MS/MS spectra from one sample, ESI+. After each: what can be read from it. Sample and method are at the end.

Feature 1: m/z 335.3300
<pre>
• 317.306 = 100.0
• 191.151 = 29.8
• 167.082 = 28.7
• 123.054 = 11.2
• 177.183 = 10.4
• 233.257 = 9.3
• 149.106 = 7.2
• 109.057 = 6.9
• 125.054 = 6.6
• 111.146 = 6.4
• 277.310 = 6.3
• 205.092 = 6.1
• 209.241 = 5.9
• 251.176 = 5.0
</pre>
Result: Ion formula C23H43O+; adduct and structure open. This scan alone may not settle the call. Some main peaks are unassigned, so the spectrum may be mixed. It comes off at 2331 s.

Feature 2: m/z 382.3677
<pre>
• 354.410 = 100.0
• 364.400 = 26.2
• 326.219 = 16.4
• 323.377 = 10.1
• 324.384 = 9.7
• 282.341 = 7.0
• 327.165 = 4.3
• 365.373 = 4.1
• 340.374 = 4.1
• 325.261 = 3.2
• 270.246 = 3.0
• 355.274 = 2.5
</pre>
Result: Best ion formula, uncertain: C24H48NO2+. This scan alone may not settle the call. Some main peaks are unassigned, so the spectrum may be mixed. It comes off at 2268 s.

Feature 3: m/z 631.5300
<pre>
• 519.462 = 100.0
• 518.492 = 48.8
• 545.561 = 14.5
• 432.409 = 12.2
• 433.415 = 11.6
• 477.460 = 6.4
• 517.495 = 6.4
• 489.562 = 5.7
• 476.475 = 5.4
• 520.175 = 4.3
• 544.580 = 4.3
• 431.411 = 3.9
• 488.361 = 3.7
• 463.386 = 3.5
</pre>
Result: Likely inorganic or metal-containing ion. This scan alone may not settle the call. It comes off at 2237 s.

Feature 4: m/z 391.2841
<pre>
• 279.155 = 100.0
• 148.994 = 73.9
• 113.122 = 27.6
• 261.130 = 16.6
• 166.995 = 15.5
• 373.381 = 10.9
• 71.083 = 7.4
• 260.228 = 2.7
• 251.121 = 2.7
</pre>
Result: Best ion formula, uncertain: C24H39O4+. This scan alone may not settle the call. Some main peaks are unassigned, so the spectrum may be mixed. It comes off at 2356 s.

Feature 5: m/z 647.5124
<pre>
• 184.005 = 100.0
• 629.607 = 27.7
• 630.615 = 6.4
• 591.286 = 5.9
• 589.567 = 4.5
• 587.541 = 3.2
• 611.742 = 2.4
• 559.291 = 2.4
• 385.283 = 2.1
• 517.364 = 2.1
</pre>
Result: Best ion formula, uncertain: C35H72N2O6P+. This scan alone may not settle the call. It comes off at 2378 s.

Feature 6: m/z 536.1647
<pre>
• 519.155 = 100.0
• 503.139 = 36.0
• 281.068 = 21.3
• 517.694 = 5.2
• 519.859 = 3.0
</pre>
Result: Likely siloxane background ion. This scan alone may not settle the call. It comes off at 2429 s.

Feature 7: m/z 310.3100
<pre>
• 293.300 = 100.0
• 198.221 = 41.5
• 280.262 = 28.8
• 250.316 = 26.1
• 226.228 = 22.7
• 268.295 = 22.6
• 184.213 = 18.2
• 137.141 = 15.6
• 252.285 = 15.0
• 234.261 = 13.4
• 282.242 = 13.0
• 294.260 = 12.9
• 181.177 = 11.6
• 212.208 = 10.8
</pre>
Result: Best ion formula, uncertain: C20H40NO+. It comes off at 2327 s.

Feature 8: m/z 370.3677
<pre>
• 325.328 = 100.0
• 352.356 = 80.9 = C23H46NO+ loss of H2O
• 324.325 = 60.1 = C21H42NO+ loss of C2H6O
• 95.085 = 34.1 = C7H11+
• 340.356 = 30.1 = C22H46NO+ loss of CH2O
• 109.101 = 22.6 = C8H13+
• 97.101 = 20.7 = C7H13+
• 310.345 = 20.0 = C21H44N+ loss of C2H4O2
• 314.340 = 13.3 = C20H44NO+ loss of C3H4O
• 328.081 = 12.4
• 270.314 = 11.0 = C18H40N+
• 123.117 = 10.9 = C9H15+
• 100.039 = 10.6
• 112.076 = 9.2 = C6H10NO+
</pre>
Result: Best ion formula, uncertain: C23H48NO2+. This scan alone may not settle the call. It comes off at 2359 s.

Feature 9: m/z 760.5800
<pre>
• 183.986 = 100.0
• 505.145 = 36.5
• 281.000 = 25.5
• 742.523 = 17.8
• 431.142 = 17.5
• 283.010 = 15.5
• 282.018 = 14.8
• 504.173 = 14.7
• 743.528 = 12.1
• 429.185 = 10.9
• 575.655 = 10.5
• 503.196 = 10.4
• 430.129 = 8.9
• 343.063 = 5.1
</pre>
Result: Best ion formula, uncertain: C42H83NO8P+. This scan alone may not settle the call. It comes off at 2354 s.

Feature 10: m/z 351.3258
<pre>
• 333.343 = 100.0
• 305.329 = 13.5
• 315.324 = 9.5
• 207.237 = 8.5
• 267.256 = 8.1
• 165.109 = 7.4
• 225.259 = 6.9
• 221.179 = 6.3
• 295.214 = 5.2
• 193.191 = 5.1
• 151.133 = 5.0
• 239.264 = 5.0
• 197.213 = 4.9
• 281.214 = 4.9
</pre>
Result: Ion formula C23H43O2+; adduct and structure open. This scan alone may not settle the call. Some main peaks are unassigned, so the spectrum may be mixed. It comes off at 2274 s.

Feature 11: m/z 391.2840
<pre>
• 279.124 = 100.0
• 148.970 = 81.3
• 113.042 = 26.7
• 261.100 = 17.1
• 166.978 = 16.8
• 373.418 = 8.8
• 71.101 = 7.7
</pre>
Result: Best ion formula, uncertain: C24H39O4+. This scan alone may not settle the call. Some main peaks are unassigned, so the spectrum may be mixed. It comes off at 2286 s.

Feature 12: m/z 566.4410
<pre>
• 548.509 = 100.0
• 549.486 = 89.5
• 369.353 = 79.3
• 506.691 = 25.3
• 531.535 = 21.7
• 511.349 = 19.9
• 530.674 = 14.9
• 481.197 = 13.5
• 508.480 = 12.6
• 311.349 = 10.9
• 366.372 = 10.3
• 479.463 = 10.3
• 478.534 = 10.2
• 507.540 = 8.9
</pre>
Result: Best ion formula, uncertain: C33H60NO6+. Some main peaks are unassigned, so the spectrum may be mixed. It comes off at 2226 s.

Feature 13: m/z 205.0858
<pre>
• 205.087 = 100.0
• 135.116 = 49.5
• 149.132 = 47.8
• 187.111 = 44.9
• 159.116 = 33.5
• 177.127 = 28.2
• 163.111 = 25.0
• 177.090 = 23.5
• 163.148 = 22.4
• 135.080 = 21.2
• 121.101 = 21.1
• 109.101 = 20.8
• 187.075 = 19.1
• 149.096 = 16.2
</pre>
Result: Best ion formula, uncertain: C12H13O3+. It comes off at 2384 s.

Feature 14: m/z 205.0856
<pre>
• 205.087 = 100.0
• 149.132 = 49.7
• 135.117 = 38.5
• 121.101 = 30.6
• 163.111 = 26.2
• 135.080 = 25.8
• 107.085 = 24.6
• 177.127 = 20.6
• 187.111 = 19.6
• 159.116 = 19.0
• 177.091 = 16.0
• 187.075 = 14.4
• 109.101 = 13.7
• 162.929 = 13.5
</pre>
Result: Ion formula C12H13O3+; adduct and structure open. This scan alone may not settle the call. It comes off at 2254 s.

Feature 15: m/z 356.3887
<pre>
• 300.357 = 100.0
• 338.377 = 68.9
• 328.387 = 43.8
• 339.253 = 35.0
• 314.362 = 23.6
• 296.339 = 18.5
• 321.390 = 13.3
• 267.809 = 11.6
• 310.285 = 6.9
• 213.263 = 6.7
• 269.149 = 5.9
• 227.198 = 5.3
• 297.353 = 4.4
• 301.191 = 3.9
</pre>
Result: Best ion formula, uncertain: C23H50NO+. It comes off at 2370 s.

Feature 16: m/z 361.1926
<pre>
• 361.192 = 100.0 = C21H30O3P+ precursor
• 305.129 = 81.1 = C17H22O3P+ loss of C4H8
• 249.067 = 21.7 = C13H14O3P+
• 135.080 = 2.1
</pre>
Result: Ion C21H30O3P+, likely [M+H]+ of C21H29O3P; structure open. Likely class: Benzene and substituted derivatives. It comes off at 2390 s.
Chance of each structure for C21H29O3P [M+H]+: CC(C)(C)c1ccc(OP(C)(=O)Oc2ccc(C(C)(C)C)cc2)cc1 20%; CC(C)(C)c1ccccc1OP(C)(=O)Oc1ccccc1C(C)(C)C (in silico) 4%; not listed 76%

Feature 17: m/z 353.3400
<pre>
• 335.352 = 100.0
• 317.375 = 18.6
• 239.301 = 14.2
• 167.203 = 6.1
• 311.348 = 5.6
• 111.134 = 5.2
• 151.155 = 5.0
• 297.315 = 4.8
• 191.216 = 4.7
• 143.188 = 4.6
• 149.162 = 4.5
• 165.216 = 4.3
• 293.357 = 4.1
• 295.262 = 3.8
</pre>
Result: Ion formula C23H45O2+; adduct and structure open. This scan alone may not settle the call. It comes off at 2306 s.

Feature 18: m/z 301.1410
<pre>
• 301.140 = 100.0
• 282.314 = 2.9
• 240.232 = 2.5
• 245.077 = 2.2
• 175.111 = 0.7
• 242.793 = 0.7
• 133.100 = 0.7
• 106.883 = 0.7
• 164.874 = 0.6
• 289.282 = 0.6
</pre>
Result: Ion formula C16H22NaO4+; adduct and structure open. This ion alone may not settle the call. It comes off at 2341 s.

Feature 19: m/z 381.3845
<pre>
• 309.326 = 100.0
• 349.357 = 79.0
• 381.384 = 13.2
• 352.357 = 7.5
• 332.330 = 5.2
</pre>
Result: Precursor loses CH4O to 349.357. Formula candidates: C24H49N2O+ 0.66. If right, neutral C24H48N2O, [M+H]+. Under C24H49N2O+: fragments: 352.357 C23H46NO+, 349.357 C23H45N2+, 332.330 C23H42N+, 309.326 C20H41N2+. It comes off at 2436 s.

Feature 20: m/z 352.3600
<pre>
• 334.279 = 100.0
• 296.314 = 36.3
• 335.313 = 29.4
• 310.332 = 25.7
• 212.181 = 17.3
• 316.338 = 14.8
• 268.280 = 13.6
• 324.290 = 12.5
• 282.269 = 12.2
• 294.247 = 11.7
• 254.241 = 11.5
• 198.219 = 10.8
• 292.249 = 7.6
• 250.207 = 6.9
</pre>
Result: Best ion formula, uncertain: C23H46NO+. This scan alone may not settle the call. It comes off at 2341 s.

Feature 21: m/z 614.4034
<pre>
• 91.054 = 100.0 = C7H7+
• 129.054 = 25.9 = C6H9O3+
• 111.044 = 17.2 = C6H7O2+
• 357.067 = 15.4
• 105.033 = 14.1 = C7H5O+
• 385.294 = 9.6 = C22H41O5+
• 359.064 = 9.5
• 358.067 = 8.2
• 133.086 = 6.9
• 239.235 = 6.1 = C16H31O+
• 227.199 = 4.8 = C14H27O2+
• 149.044 = 3.5
• 95.049 = 3.2
• 355.068 = 3.0
</pre>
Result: Ion C36H56NO7+, likely [M+NH4]+ of C36H52O7; structure open. This scan alone may not settle the call. It comes off at 2295 s.
Chance of each structure for C36H52O7 [M+NH4]+: CCCCCCCCCCCCCCCC(=O)OCC(O)C1OC(c2ccccc2)OC2COC(c3ccccc3)OC21 15%; CC(C)CCCCCCCCCCCCC(=O)OCC(O)C1OC(c2ccccc2)OC2COC(c3ccccc3)OC21 8%; not listed 77%

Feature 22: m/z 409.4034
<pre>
• 391.390 = 100.0 = C27H51O+ loss of H2O
• 373.405 = 18.6
• 151.176 = 11.7
• 165.119 = 9.8
• 123.084 = 8.7
• 109.139 = 8.1
• 125.103 = 7.5
• 392.361 = 7.5
• 193.167 = 7.4
• 349.313 = 6.6
• 353.304 = 5.7
• 207.164 = 5.2
• 179.202 = 4.4
• 139.129 = 4.2
</pre>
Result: Best ion formula, uncertain: C27H53O2+. It comes off at 2351 s.

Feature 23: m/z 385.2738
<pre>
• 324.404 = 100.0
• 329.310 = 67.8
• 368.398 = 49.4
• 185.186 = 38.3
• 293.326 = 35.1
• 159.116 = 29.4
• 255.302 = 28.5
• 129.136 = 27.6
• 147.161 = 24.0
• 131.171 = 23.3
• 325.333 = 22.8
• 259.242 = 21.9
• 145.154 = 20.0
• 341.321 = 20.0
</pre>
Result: Ion formula C25H37O3+; adduct and structure open. This scan alone may not settle the call. Some main peaks are unassigned, so the spectrum may be mixed. It comes off at 2365 s.

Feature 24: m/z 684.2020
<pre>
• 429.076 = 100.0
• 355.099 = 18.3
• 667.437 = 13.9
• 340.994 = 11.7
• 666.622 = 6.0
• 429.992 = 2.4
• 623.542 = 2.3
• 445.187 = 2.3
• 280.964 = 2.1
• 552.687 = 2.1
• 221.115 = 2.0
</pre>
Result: Likely siloxane background ion. This scan alone may not settle the call. It comes off at 2324 s.

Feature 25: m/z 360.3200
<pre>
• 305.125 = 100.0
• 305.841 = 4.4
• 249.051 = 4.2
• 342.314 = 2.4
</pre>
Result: Best ion formula, uncertain: C22H43NNaO+. This ion alone may not settle the call. Some main peaks are unassigned, so the spectrum may be mixed. It comes off at 2431 s.

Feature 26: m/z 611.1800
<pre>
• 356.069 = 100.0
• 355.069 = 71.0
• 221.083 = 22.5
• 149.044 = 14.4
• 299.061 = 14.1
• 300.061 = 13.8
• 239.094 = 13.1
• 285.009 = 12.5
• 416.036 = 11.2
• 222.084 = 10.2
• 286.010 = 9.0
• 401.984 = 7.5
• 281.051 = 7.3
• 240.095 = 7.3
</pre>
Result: Likely siloxane background ion. It comes off at 2276 s.

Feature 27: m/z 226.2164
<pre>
• 226.216 = 100.0 = C14H28NO+ precursor
• 167.154 = 14.2
• 100.112 = 13.7 = C6H14N+
• 141.127 = 4.7 = C9H17O+ loss of C5H11N
• 123.117 = 3.3 = C9H15+
• 150.127 = 2.8
• 166.158 = 1.6 = C11H20N+ loss of C3H8O
• 143.117 = 1.1
• 166.083 = 0.9
• 208.169 = 0.8
• 111.091 = 0.8
• 122.096 = 0.7 = C8H12N+
• 105.033 = 0.7
• 142.123 = 0.7 = C8H16NO+ loss of C6H12
</pre>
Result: Best ion formula, uncertain: C14H28NO+. This spectrum alone may not be enough to confirm it. It comes off at 2308 s.

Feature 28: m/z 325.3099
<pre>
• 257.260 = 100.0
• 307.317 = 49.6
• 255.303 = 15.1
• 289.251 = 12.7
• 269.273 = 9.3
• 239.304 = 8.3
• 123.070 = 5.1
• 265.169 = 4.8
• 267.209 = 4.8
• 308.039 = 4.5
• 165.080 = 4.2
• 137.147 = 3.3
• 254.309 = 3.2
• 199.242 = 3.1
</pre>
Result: Best ion formula, uncertain: C21H41O2+. This scan alone may not settle the call. It comes off at 2254 s.

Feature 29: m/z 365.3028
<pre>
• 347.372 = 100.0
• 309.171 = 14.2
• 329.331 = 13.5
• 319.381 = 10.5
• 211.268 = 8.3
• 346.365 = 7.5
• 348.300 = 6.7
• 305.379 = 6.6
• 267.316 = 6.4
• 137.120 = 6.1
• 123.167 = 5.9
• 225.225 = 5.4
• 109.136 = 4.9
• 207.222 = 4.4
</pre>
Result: Best ion formula, uncertain: C23H41O3+. This scan alone may not settle the call. It comes off at 2230 s.

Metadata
Organism: Homo sapiens
MS platform: LTQ Orbitrap Velos
Study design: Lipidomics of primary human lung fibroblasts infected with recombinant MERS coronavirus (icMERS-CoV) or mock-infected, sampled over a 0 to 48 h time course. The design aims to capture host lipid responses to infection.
Time: 36 h
Treatment: icMERS-CoV infection
Method: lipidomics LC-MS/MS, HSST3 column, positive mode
Material: primary lung fibroblasts
Study: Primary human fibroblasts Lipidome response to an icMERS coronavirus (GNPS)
